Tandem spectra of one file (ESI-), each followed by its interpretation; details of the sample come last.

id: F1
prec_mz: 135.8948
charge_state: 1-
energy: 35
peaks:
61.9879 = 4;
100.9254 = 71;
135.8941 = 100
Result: Reads as inorganic or metal-containing ion. Observed at 6.3 min.

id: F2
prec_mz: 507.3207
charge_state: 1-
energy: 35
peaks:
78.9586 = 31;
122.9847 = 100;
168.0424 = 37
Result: [M-H]- of C24H49N2O7P; a weak lead is CCCCCCCCCCCCCCCC(=O)NC(COP(=O)([O-])OCC[N+](C)(C)C)C(=O)O or something close to it. Observed at 6.2 min.
Ranked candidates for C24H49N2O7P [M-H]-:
- CCCCCCCCCCCCCCCC(=O)NC(COP(=O)([O-])OCC[N+](C)(C)C)C(=O)O: 0.31
- not listed: 0.69
Assigned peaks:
- 168.0424 C4H11NO4P-
- 122.9847 C2H4O4P-
- 78.9586 O3P-

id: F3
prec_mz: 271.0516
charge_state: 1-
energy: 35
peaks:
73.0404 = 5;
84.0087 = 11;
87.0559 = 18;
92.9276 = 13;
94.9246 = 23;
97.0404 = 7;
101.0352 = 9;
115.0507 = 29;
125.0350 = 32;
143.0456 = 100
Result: Ion C8H14ClN2O6-, likely [M+Cl]- of C8H14N2O6; structure open. What was isolated is the M+2 isotope of that ion. Observed at 6.2 min.

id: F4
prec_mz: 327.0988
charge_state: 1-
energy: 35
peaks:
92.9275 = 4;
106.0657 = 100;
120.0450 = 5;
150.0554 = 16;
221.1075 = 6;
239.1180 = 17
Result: Tentative composition C17H15N2O5-. Observed at 6.3 min.
Assigned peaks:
- 239.1180 C15H15N2O- (loss of C2O4)
- 221.1075 C15H13N2- (loss of C2H2O5)
- 150.0554 C8H8NO2- (loss of C9H7NO3)
- 120.0450 C7H6NO-
- 106.0657 C7H8N-

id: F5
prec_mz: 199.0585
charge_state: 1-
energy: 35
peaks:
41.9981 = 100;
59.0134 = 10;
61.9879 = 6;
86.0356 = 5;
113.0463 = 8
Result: Tentative composition C5H7N6O3-. Observed at 6.7 min.
Assigned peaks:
- 41.9981 CNO- (loss of C4H7N5O2)

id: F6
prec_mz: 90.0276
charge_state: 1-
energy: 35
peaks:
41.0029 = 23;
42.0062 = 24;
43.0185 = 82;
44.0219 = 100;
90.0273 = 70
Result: Composition C3H5O3-; not identified further. What was isolated is the M+1 isotope of that ion. Observed at 6.3 min.

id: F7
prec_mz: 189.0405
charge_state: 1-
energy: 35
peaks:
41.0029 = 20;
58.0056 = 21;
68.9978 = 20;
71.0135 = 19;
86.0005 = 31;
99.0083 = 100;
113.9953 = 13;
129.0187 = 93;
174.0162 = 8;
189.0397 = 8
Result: Composition C7H9O6-; not identified further. This scan alone may not settle the call. Observed at 6.5 min.
Assigned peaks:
- 189.0397 C7H9O6- precursor
- 129.0187 C5H5O4- (loss of C2H4O2)
- 113.9953 C4H2O4-•
- 99.0083 C4H3O3- (loss of C3H6O3)
- 71.0135 C3H3O2- (loss of C4H6O4)
- 68.9978 C3HO2- (loss of C4H8O4)
- 41.0029 C2HO- (loss of C5H8O5)

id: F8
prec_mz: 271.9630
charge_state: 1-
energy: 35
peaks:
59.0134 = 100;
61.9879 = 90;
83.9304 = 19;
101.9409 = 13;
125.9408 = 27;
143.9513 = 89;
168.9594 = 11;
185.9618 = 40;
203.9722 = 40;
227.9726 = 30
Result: Reads as inorganic or metal-containing ion. Observed at 6.6 min.

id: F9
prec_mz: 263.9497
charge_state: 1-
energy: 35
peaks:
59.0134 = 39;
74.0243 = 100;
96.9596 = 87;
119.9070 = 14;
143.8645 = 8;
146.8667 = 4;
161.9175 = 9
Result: Reads as inorganic or metal-containing ion. This scan alone may not settle the call. Observed at 6.4 min.

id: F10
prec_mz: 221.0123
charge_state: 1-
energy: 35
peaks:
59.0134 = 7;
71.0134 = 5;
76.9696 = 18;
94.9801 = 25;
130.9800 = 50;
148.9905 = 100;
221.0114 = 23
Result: Reads as metal adduct ion. Observed at 6.4 min.

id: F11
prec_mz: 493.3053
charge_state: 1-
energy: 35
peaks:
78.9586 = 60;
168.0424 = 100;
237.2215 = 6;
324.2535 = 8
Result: Ranked ion formulas (unconfirmed): C23H46N2O7P- (100% of fragment height). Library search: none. Observed at 6.2 min.

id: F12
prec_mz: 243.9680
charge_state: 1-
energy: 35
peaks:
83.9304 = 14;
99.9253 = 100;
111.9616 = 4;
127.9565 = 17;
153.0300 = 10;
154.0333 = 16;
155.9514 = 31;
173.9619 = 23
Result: Reads as inorganic or metal-containing ion. Observed at 6.3 min.

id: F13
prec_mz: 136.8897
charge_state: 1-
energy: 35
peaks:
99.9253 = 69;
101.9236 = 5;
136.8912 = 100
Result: Reads as inorganic or metal-containing ion. Observed at 6.2 min.

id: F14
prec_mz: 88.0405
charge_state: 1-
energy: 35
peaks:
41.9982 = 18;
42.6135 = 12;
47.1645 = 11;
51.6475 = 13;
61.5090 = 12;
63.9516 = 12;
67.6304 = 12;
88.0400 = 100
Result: Composition C3H6NO2-; not identified further. This scan alone may not settle the call. Observed at 6.5 min.

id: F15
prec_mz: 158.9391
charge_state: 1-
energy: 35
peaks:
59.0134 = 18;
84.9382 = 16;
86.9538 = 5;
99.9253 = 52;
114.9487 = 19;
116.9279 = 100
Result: Reads as inorganic or metal-containing ion. Observed at 6.2 min.

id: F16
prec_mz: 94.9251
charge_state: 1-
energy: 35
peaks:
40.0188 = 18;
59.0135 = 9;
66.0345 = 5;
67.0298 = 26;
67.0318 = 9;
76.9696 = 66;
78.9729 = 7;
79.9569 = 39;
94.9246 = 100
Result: Reads as inorganic or metal-containing ion. Observed at 6.2 min.

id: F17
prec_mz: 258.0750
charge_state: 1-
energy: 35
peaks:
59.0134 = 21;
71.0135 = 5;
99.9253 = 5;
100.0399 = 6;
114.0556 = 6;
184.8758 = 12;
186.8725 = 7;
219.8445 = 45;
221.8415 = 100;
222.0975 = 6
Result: Low-mass fragments fit 114.0556 C5H8NO2-, 100.0399 C4H6NO2-, 71.0135 C3H3O2-, 59.0134 C2H3O2-. No confident formula. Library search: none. The spectrum may be mixed. Observed at 6.4 min.

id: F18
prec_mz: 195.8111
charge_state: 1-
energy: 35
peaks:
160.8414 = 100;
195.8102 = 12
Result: Reads as inorganic or metal-containing ion. This scan alone may not settle the call. Observed at 6.4 min.

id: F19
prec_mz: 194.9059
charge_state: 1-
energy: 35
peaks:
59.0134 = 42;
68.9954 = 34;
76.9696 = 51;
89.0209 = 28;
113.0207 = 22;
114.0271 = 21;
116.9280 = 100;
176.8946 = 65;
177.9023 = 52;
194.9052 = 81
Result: Probably not a sample metabolite as such: iron adduct ion, FeC2H3O5S-. Observed at 6.5 min.

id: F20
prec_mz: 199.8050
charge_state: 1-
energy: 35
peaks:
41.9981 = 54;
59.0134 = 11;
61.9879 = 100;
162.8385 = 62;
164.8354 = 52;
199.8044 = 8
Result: Reads as inorganic or metal-containing ion. Observed at 6.5 min.

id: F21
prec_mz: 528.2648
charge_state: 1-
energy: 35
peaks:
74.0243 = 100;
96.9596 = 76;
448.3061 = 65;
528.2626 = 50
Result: [M-H]- of C26H43NO8S; a weak lead is CC(CCC(=O)NCC(=O)O)C1CCC2C3C(O)CC4CC(OS(=O)(=O)O)CCC4(C)C3CCC12C or something close to it. Class: Steroids and steroid derivatives. Observed at 6.4 min.
Ranked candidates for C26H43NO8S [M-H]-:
- CC(CCC(=O)NCC(=O)O)C1CCC2C3C(O)CC4CC(OS(=O)(=O)O)CCC4(C)C3CCC12C: 0.15
- glycochenodeoxycholic acid 7-sulfate, CC(CCC(=O)NCC(=O)O)C1CCC2C3C(OS(=O)(=O)O)CC4CC(O)CCC4(C)C3CCC12C: 0.12
- glycodeoxycholic acid 3-sulfate, CC(CCC(=O)NCC(=O)O)C1CCC2C3CCC4CC(OS(=O)(=O)O)CCC4(C)C3CC(O)C12C: 0.05
- not listed: 0.68
Assigned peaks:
- 528.2626 C26H42NO8S- precursor
- 96.9596 HO4S-
- 74.0243 C2H4NO2-

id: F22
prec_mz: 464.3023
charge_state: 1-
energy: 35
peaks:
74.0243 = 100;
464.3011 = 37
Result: [M-H]- of C26H43NO6; probably glycocholic acid, CC(CCC(=O)NCC(=O)O)C1CCC2C3C(O)CC4CC(O)CCC4(C)C3CC(O)C12C or a near isomer. Class: Steroids and steroid derivatives. Observed at 6.3 min.
Ranked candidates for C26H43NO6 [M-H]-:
- glycohyocholic acid, CC(CCC(=O)NCC(=O)O)C1CCC2C3C(O)C(O)C4CC(O)CCC4(C)C3CCC12C: 0.16
- glycocholic acid, CC(CCC(=O)NCC(=O)O)C1CCC2C3C(O)CC4CC(O)CCC4(C)C3CC(O)C12C: 0.15
- CC(CCC(=O)NCC(=O)O)C1CCC2C3(O)CCC4CC(O)CCC4(C)C3CC(O)C12C: 0.03
- not listed: 0.66
Assigned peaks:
- 464.3011 C26H42NO6- precursor
- 74.0243 C2H4NO2-

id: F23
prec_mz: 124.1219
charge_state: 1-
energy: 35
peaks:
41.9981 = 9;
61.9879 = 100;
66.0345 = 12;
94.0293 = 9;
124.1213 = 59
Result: No confident formula. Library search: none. Observed at 6.7 min.

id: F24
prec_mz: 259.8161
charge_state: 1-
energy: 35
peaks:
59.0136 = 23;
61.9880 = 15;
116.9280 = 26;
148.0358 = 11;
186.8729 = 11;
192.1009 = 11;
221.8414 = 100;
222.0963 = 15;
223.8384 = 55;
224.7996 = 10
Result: Reads as inorganic or metal-containing ion. This scan alone may not settle the call. Observed at 6.5 min.

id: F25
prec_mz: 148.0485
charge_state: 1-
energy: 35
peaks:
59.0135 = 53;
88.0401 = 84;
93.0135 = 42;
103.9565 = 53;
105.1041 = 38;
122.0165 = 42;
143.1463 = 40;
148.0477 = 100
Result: Tentative composition C9H7O2-. What was isolated is the M+1 isotope of that ion. Observed at 6.5 min.

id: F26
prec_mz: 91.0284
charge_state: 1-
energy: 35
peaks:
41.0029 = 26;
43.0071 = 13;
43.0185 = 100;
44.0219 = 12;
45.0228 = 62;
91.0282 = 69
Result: Neutral losses: CH2O2 to 45.0228. Low-mass fragments fit 43.0185 C2H3O-. No confident formula. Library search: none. Observed at 6.4 min.

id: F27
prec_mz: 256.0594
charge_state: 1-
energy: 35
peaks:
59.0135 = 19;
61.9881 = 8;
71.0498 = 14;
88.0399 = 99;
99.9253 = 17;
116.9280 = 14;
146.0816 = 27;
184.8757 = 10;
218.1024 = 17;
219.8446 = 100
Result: Tentative composition C8H15ClNO6-. Class: Organooxygen compounds. This scan alone may not settle the call. The spectrum may be mixed. Observed at 6.5 min.
Assigned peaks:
- 146.0816 C6H12NO3- (loss of C2H3ClO3)
- 88.0399 C3H6NO2- (loss of C5H9ClO4)
- 71.0498 C4H7O- (loss of C4H8ClNO5)
- 59.0135 C2H3O2- (loss of C6H12ClNO4)

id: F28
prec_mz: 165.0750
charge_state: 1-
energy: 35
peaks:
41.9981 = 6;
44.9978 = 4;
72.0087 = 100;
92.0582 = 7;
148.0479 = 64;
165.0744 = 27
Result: [M-H]- of C9H11NO2, probably Phenylalanine, NC(Cc1ccccc1)C(=O)O. Class: Carboxylic acids and derivatives. What was isolated is the M+1 isotope of that ion. Observed at 6.6 min.

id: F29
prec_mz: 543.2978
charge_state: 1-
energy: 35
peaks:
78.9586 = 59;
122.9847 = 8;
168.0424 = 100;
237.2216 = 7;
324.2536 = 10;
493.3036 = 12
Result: Ion C24H49ClN2O7P-, likely [M+Cl]- of C24H49N2O7P; structure open. Another ion of the same compound would help confirm this. Observed at 6.2 min.
Assigned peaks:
- 324.2536 C19H34NO3-
- 237.2216 C16H29O-

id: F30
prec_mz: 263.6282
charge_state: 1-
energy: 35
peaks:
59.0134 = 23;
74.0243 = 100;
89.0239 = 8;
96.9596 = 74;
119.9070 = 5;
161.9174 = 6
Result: Low-mass fragments fit 59.0134 C2H3O2-. No confident formula. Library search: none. Observed at 6.4 min.

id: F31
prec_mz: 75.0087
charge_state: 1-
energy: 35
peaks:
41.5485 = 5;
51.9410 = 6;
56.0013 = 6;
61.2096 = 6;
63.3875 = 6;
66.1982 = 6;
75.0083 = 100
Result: Composition C2H3O3-; not identified further. This scan alone may not settle the call. Observed at 6.8 min.

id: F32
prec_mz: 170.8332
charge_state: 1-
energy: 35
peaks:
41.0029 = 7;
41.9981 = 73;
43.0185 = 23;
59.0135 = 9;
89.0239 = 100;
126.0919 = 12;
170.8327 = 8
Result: No confident formula. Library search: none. The spectrum may be mixed. Observed at 6.3 min.

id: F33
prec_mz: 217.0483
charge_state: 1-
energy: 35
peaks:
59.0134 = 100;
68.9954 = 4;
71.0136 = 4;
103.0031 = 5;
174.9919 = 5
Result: [M+Cl]- of C6H14O6; probably Mannitol, OCC(O)C(O)C(O)C(O)CO or a near isomer. Class: Organooxygen compounds. The spectrum may be mixed. Observed at 6.6 min.
Ranked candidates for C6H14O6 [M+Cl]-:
- Mannitol, OCC(O)C(O)C(O)C(O)CO: 0.74
- 2-(hydroxymethyl)pentane-1,2,3,4,5-pentol, OCC(O)C(O)C(O)(CO)CO: 0.04
- not listed: 0.22
Assigned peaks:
- 103.0031 C3H3O4- (loss of C3H11ClO2)
- 71.0136 C3H3O2- (loss of C3H11ClO4)
- 59.0134 C2H3O2- (loss of C4H11ClO4)

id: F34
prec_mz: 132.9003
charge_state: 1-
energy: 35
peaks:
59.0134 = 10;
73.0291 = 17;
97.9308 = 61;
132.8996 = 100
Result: No confident formula. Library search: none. Observed at 6.3 min.

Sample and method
Source: Homo sapiens
Instrument: Thermo Orbitrap Fusion Lumos Tribrid
This injection: time: day 28 after CAR T infusion; method: HILIC negative; clinical group: leukemia, short-term responder to CD19 CAR T therapy; treatment: CD19 CAR T cell therapy; material: bone marrow serum; outcome: Short term responders
Dataset: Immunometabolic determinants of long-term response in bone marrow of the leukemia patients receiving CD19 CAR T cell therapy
